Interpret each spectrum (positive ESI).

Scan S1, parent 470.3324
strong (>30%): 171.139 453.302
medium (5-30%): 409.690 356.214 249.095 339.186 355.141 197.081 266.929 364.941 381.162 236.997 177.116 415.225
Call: Neutral losses: NH3 to 453.302. By mass alone: 171.139 C10H19O2+. No confident formula. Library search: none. Retention 306 s.

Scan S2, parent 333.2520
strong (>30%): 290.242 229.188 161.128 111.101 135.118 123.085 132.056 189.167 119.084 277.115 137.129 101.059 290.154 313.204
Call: No confident formula. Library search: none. Retention 316 s.

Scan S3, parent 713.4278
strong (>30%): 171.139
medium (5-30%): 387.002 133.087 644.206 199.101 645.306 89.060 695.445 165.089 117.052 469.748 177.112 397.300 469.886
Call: By mass alone: 171.139 C10H19O2+, 89.060 C4H9O2+. No confident formula. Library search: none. Retention 308 s.

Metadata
Organism or sample type: Homo sapiens
Mass spectrometer: maXis
Study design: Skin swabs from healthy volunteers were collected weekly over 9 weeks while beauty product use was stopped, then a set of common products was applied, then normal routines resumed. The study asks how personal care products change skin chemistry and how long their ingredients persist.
Material: skin swab, Arm
Clinical group: healthy
Time: week 0
Treatment: personal products before study
Method: C18 positive ESI, maXis Q-TOF
Dataset: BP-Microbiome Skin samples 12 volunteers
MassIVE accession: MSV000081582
